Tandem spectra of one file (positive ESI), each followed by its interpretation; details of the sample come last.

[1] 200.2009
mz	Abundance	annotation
200.2009	100	C12H26NO+ precursor
69.0705	34	C5H9+
84.0812	26	C5H10N+
70.0657	25	C4H8N+
55.0549	25	C4H7+
83.0860	21	C6H11+
97.1014	13	C7H13+
74.0970	12	C4H12N+
57.0705	11	C4H9+
182.1908	4	C12H24N+ (H2O lost)
56.0501	4	C3H6N+
67.0547	4	C5H7+
75.0999	3
98.0971	3	C6H12N+
Call: Likely formula C12H25NO ([M+H]+, ion C12H26NO+). tR 5.9 min.

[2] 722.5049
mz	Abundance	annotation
89.0601	100	C4H9O2+
133.0858	48	C6H13O3+
71.0861	40	C5H11+
85.1016	25	C6H13+
57.0706	22	C4H9+
291.2315	22	C19H31O2+
247.2056	21	C17H27O+
87.0443	19	C4H7O2+
121.0648	17	C8H9O+
177.1122	12	C8H17O4+
147.0802	10	C10H11O+
135.0803	8	C9H11O+
303.3197	7
91.0546	7	C7H7+
Call: [M+NH4]+ of C37H68O12; a weak lead is CCCCCCCCCc1ccc(OCCOCCOCCOCCOCCOCCOCCOCCOCCOCCOCCO)cc1 or something close to it. tR 5.8 min.
Possible structures for C37H68O12 [M+NH4]+ (probability): 37% CCCCCCCCCc1ccc(OCCOCCOCCOCCOCCOCCOCCOCCOCCOCCOCCO)cc1; 11% CCCCCCC(C)(C)c1ccc(OCCOCCOCCOCCOCCOCCOCCOCCOCCOCCOCCO)cc1; 6% CCC(C)CCC(CC)c1ccc(OCCOCCOCCOCCOCCOCCOCCOCCOCCOCCOCCO)cc1; 46% other

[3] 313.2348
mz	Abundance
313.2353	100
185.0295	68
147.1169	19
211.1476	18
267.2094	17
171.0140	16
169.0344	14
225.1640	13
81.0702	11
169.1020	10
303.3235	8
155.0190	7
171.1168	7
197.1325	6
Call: Composition C16H34NaO4+; not identified further. This ion alone may not settle the call. tR 5.8 min.

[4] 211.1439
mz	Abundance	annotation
211.1447	100	C11H19N2O2+ precursor
86.0969	93	C5H12N+
98.9845	77
70.0657	60	C4H8N+
98.0604	29	C5H8NO+
183.1490	19	C10H19N2O+ (CO lost)
138.1277	11	C9H16N+ (C2H3NO2 lost)
57.0705	8	C4H9+
123.0807	8	C8H11O+ (C3H8N2O lost)
155.1546	7	C9H19N2+ (C2O2 lost)
114.0916	7	C6H12NO+ (C5H7NO lost)
153.0914	6	C9H13O2+ (C2H6N2 lost)
69.0705	5	C5H9+
81.0704	4	C6H9+
Call: [M+H]+ of C11H18N2O2; a weak lead is Cyclo(proline-leucine), CC(C)CC1NC(=O)C2CCCN2C1=O or something close to it. tR 5.6 min.
Possible structures for C11H18N2O2 [M+H]+ (probability): 38% Cyclo(proline-leucine), CC(C)CC1NC(=O)C2CCCN2C1=O; 4% CC(C)CC1C(=O)NC2CCCN2C1=O; 58% other

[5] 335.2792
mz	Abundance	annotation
89.0601	100
71.0862	36	C5H11+
57.0706	34	C4H9+
85.1016	29	C6H13+
133.0856	22
195.1226	6	C8H19O5+
83.0862	4	C6H11+
107.0706	4
73.0654	4
124.8325	4
256.7560	3
52.9754	3
Call: [M+H]+ of C18H38O5; a weak lead is 2-[2-[2-(2-decoxyethoxy)ethoxy]ethoxy]ethanol, CCCCCCCCCCOCCOCCOCCOCCO or something close to it. tR 5.7 min.
Possible structures for C18H38O5 [M+H]+ (probability): 70% 2-[2-[2-(2-decoxyethoxy)ethoxy]ethoxy]ethanol, CCCCCCCCCCOCCOCCOCCOCCO; 30% other

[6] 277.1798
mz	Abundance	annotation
235.1691	100	C15H23O2+ (C2H2O lost)
277.1797	47	C17H25O3+ precursor
57.0705	25	C4H9+
179.1065	18	C11H15O2+ (C6H10O lost)
219.1375	3
Call: [M+H]+ of C17H24O3; a weak lead is (2,6-ditert-butyl-4-formylphenyl) acetate, CC(=O)Oc1c(C(C)(C)C)cc(C=O)cc1C(C)(C)C or something close to it. tR 5.7 min.
Possible structures for C17H24O3 [M+H]+ (probability): 31% (2,6-ditert-butyl-4-formylphenyl) acetate, CC(=O)Oc1c(C(C)(C)C)cc(C=O)cc1C(C)(C)C; 5% (2,4-ditert-butyl-6-formylphenyl) acetate, CC(=O)Oc1c(C=O)cc(C(C)(C)C)cc1C(C)(C)C; 3% (3,6-ditert-butyl-2-formylphenyl) acetate, CC(=O)Oc1c(C(C)(C)C)ccc(C(C)(C)C)c1C=O; 3% CC(=O)OC=C1C=C(C(C)(C)C)C(=O)C(C(C)(C)C)=C1; 58% other

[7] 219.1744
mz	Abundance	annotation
219.1741	100	C15H23O+ precursor
82.9455	32
203.1431	17	C14H19O+ (CH4 lost)
121.1011	15	C9H13+ (C6H10O lost)
57.0704	15	C4H9+
137.0959	11	C9H13O+ (C6H10 lost)
135.1163	11	C10H15+ (C5H8O lost)
95.0859	8	C7H11+
90.9769	7
95.0498	7	C6H7O+
107.0857	7	C8H11+
163.1118	7	C11H15O+ (C4H8 lost)
119.0849	7	C9H11+
109.1011	6	C8H13+
Call: Composition C15H23O+; not identified further. tR 5.8 min.
Possible structures (probability): 30% 3,5-Di-tert-butyl-4-hydroxybenzyl alcohol, CC(C)(C)c1cc(CO)cc(C(C)(C)C)c1O as [M+H-H2O]+; 9% 3,5-Di-tert-butylbenzaldehyde, CC(C)(C)c1cc(C=O)cc(C(C)(C)C)c1 as [M+H]+; 3% C=C1C=C(C(C)(C)C)C(=O)C(C(C)(C)C)=C1 as [M+H]+; 58% other

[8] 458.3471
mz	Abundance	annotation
89.0601	100
121.0649	80	C8H9O+
71.0861	65	C5H11+
133.0859	45
165.0908	40	C10H13O2+
85.1017	37	C6H13+
57.0704	30	C4H9+
315.1792	26
247.2060	19	C17H27O+
209.1166	17	C12H17O3+
218.1955	16
291.2306	13
147.0808	10	C10H11O+
177.1121	8
Call: [M+NH4]+ of C25H44O6; a weak lead is CCCCCCCCCc1ccc(OCCOCCOCCOCCOCCO)cc1 or something close to it. Class: Benzene and substituted derivatives. tR 5.9 min.
Possible structures for C25H44O6 [M+NH4]+ (probability): 17% CCCCCCCCCc1ccc(OCCOCCOCCOCCOCCO)cc1; 13% CCCCCCC(C)(C)c1ccc(OCCOCCOCCOCCOCCO)cc1; 70% other

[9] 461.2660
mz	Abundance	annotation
136.9997	100	C3H6O4P+
155.0103	97	C3H8O5P+
98.9845	57	H4O4P+
69.0705	33	C5H9+
57.0342	32	C3H5O+
325.2738	31	C20H37O3+
219.2088	25
83.0860	23	C6H11+
81.0703	21	C6H9+
95.0861	20	C7H11+
211.0366	17	C6H12O6P+
55.0549	16	C4H7+
67.0549	15	C5H7+
193.0262	13	C6H10O5P+
Call: Best ion formula, uncertain: C23H42O7P+. This ion alone may not settle the call. tR 5.6 min.

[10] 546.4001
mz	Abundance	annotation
89.0601	100
71.0861	49	C5H11+
133.0859	48
121.0649	40	C8H9O+
85.1018	27	C6H13+
291.2316	23	C19H31O2+
247.2061	23	C17H27O+
528.4766	22
57.0706	18	C4H9+
165.0907	14	C10H13O2+
177.1112	11
147.0801	10	C10H11O+
60.0448	10
95.0855	10	C7H11+
Call: Tentatively CCCCCCCCCc1ccc(OCCOCCOCCOCCOCCOCCOCCO)cc1 (C29H52O8, [M+NH4]+). tR 5.9 min.
Possible structures for C29H52O8 [M+NH4]+ (probability): 53% CCCCCCCCCc1ccc(OCCOCCOCCOCCOCCOCCOCCO)cc1; 9% CCCCCCC(C)(C)c1ccc(OCCOCCOCCOCCOCCOCCOCCO)cc1; 4% CCC(C)CCC(CC)c1ccc(OCCOCCOCCOCCOCCOCCOCCO)cc1; 34% other

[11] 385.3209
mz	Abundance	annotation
385.3214	100	C25H41N2O+ precursor
265.2637	65	C17H33N2+
121.0649	48	C8H9O+
220.2037	8
188.0707	6
93.0704	4	C7H9+
265.2963	2
159.0913	2
84.0811	2
303.3394	2
265.2395	2
146.0615	2
Call: Best ion formula, uncertain: C25H41N2O+. tR 5.6 min.

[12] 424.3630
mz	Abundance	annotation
89.0601	100
133.0860	55
239.1488	21	C10H23O6+
177.1119	7
151.0967	5	C6H15O4+
107.0705	4
195.1232	3
57.0706	3
Call: [M+NH4]+ of C22H46O6; probably Laureth-5, CCCCCCCCCCCCOCCOCCOCCOCCOCCO or a near isomer. tR 5.9 min.
Possible structures for C22H46O6 [M+NH4]+ (probability): 49% Laureth-5, CCCCCCCCCCCCOCCOCCOCCOCCOCCO; 17% CCCCCCCCCCC(C)OCCOCCOCCOCCOCCO; 9% CCCCCCCCCC(CC)OCCOCCOCCOCCOCCO; 4% CCCCCCCC(CCCC)OCCOCCOCCOCCOCCO; 21% other

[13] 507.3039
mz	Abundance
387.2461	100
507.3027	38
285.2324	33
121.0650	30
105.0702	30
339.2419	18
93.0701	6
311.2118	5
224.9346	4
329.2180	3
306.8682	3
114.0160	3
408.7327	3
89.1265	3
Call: Formula candidates: C25H44N2NaO7+ 0.09. By mass alone: 121.0650 C8H9O+, 105.0702 C8H9+, 93.0701 C7H9+. tR 5.5 min.

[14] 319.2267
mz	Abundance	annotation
319.2263	100	C20H31O3+ precursor
255.2109	41	C19H27+ (CH2O2 + H2O lost)
89.0601	39
165.1275	26	C11H17O+
57.0706	23	C4H9+
191.1425	19	C13H19O+
273.2207	18	C19H29O+ (CH2O2 lost)
109.1013	16	C8H13+
147.1170	15	C11H15+
149.0962	14	C10H13O+
220.9916	14
71.0861	12	C5H11+
95.0859	10	C7H11+
301.2139	9
Call: Likely formula C20H30O3 ([M+H]+, ion C20H31O3+). A better scan would help confirm this. tR 5.7 min.

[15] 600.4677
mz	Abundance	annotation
89.0602	100	C4H9O2+
133.0860	60	C6H13O3+
218.1368	23
177.1120	11	C8H17O4+
218.1628	8
87.0443	7	C4H7O2+
303.3257	6
103.0305	4
136.0038	4
91.0071	4
Call: [M+NH4]+ of C30H62O10; probably Polidocanol, CCCCCCCCCCCCOCCOCCOCCOCCOCCOCCOCCOCCOCCO or a near isomer. tR 5.9 min.
Possible structures for C30H62O10 [M+NH4]+ (probability): 86% Polidocanol, CCCCCCCCCCCCOCCOCCOCCOCCOCCOCCOCCOCCOCCO; 14% other

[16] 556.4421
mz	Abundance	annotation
89.0601	100	C4H9O2+
133.0860	54	C6H13O3+
177.1119	11	C8H17O4+
217.8762	8
371.2267	4
87.0446	3
303.3315	3
90.9773	3
107.0708	3
217.9017	2
Call: [M+NH4]+ of C28H58O9; probably Octaethylene glycol monododecyl ether, CCCCCCCCCCCCOCCOCCOCCOCCOCCOCCOCCOCCO or a near isomer. tR 5.9 min.
Possible structures for C28H58O9 [M+NH4]+ (probability): 73% Octaethylene glycol monododecyl ether, CCCCCCCCCCCCOCCOCCOCCOCCOCCOCCOCCOCCO; 27% other

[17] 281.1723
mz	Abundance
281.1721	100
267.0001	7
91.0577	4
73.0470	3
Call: Composition C14H26NaO4+; not identified further. This ion alone may not settle the call. tR 5.8 min.

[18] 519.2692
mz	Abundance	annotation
195.0028	100	C3H9NaO6P+
325.2734	41	C20H37O3+
218.2269	20
176.9924	18	C3H7NaO5P+
69.0704	17	C5H9+
83.0859	12	C6H11+
55.0548	9	C4H7+
95.0858	7	C7H11+
81.0702	7	C6H9+
519.2661	7	C23H45NaO9P+ precursor
97.1014	7	C7H13+
67.0548	6	C5H7+
303.3346	5
195.0233	5
Call: Likely formula C23H45O9P ([M+Na]+, ion C23H45NaO9P+). tR 5.5 min.

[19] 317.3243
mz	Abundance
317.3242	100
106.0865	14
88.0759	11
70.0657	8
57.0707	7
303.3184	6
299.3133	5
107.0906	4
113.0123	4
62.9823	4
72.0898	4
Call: Likely formula C19H41NO2 ([M+H]+, ion C19H42NO2+). The selected precursor is its M+1 isotope peak. tR 5.6 min.

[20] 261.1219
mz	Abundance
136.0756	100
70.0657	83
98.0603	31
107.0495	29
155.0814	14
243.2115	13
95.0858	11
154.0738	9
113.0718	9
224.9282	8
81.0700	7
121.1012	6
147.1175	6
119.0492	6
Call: By mass alone: 155.0814 C7H11N2O2+, 136.0756 C8H10NO+, 121.1012 C9H13+, 107.0495 C7H7O+, 98.0603 C5H8NO+, 95.0858 C7H11+, 81.0700 C6H9+, 70.0657 C4H8N+. Often a marker: 136.0756 (tyrosine immonium), 70.0657 (proline immonium); isomers are possible. tR 5.5 min.

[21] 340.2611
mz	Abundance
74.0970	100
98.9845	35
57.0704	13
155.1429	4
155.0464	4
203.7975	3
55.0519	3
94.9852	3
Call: Formula candidates: C21H35NNaO+ 0.08. By mass alone: 74.0970 C4H12N+, 57.0704 C4H9+. tR 5.6 min.

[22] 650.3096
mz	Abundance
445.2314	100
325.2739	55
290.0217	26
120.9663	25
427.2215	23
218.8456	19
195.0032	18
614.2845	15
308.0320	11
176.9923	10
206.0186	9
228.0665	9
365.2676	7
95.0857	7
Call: By mass alone: 95.0857 C7H11+. tR 5.6 min.

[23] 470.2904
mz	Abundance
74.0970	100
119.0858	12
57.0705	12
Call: Formula candidates: C28H40NO5+ 0.77. The first would be C28H39NO5 as [M+H]+. Under C28H40NO5+: fragment formulas: 119.0858 C9H11+, 74.0970 C4H12N+, 57.0705 C4H9+. tR 5.7 min.

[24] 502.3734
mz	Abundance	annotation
89.0601	100
71.0860	44	C5H11+
133.0857	43
121.0649	42	C8H9O+
85.1017	27	C6H13+
57.0705	26	C4H9+
165.0912	26	C10H13O2+
291.2308	17
247.2053	16	C17H27O+
147.0800	11	C10H11O+
209.1169	8	C12H17O3+
177.1113	8
359.2050	6
224.9664	6
Call: [M+NH4]+ of C27H48O7; a weak lead is CCCCCCCCCc1ccc(OCCOCCOCCOCCOCCOCCO)cc1 or something close to it. tR 5.9 min.
Possible structures for C27H48O7 [M+NH4]+ (probability): 21% CCCCCCC(C)(C)c1ccc(OCCOCCOCCOCCOCCOCCO)cc1; 14% CCCCCCCCCc1ccc(OCCOCCOCCOCCOCCOCCO)cc1; 65% other

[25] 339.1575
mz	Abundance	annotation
142.9386	100	CH4O2PS2+
339.1578	55	C15H32O2PS2+ precursor
95.0863	5
69.0706	5
50.0667	4
Call: Best ion formula, uncertain: C15H32O2PS2+. tR 5.8 min.
Possible structures for C15H31O2PS2 [M+H]+ (probability): 41% CCCC(CC(C)(C)CC)SP1(=S)OCC(C)(C)CO1; 59% other

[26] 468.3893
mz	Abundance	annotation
89.0601	100
133.0860	45
283.1749	11	C12H27O7+
177.1119	10
107.0705	3
195.1228	2
239.1491	2
87.0444	2
Call: Likely formula C24H50O7 ([M+NH4]+, ion C24H54NO7+). tR 5.9 min.
Possible structures for C24H50O7 [M+NH4]+ (probability): 38% Hexaethylene glycol monododecyl ether, CCCCCCCCCCCCOCCOCCOCCOCCOCCOCCO; 5% CCCCCCCCCCC(C)OCCOCCOCCOCCOCCOCCO (in silico); 57% other

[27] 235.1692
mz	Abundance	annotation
235.1689	100	C15H23O2+ precursor
57.0705	42	C4H9+
179.1066	37	C11H15O2+ (C4H8 lost)
123.0439	2	C7H7O2+
218.8171	1
219.1379	1
Call: Likely 3,5-Ditert-butyl-4-hydroxybenzaldehyde, CC(C)(C)c1cc(C=O)cc(C(C)(C)C)c1O (C15H22O2, [M+H]+). tR 5.7 min.
Possible structures for C15H22O2 [M+H]+ (probability): 88% 3,5-Ditert-butyl-4-hydroxybenzaldehyde, CC(C)(C)c1cc(C=O)cc(C(C)(C)C)c1O; 6% 3,5-Di-tert-butylsalicylaldehyde, CC(C)(C)c1cc(C=O)c(O)c(C(C)(C)C)c1; 6% other

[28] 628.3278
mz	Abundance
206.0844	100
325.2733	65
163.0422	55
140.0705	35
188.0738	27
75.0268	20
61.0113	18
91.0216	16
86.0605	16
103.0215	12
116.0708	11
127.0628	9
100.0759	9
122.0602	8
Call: By mass alone: 140.0705 C7H10NO2+, 122.0602 C7H8NO+, 116.0708 C5H10NO2+, 100.0759 C5H10NO+, 86.0605 C4H8NO+. tR 5.6 min.

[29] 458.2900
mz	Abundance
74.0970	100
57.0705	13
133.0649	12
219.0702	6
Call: Formula candidates: C27H40NO5+ 0.61. Under C27H40NO5+: main product ions: 133.0649 C9H9O+, 74.0970 C4H12N+, 57.0705 C4H9+. tR 5.6 min.

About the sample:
Organism: Escherichia coli
Instrument: Q Exactive HF
Preparation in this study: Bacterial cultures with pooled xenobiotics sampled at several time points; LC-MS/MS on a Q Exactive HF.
Run details: method: Q Exactive HF; time: time point 8
Data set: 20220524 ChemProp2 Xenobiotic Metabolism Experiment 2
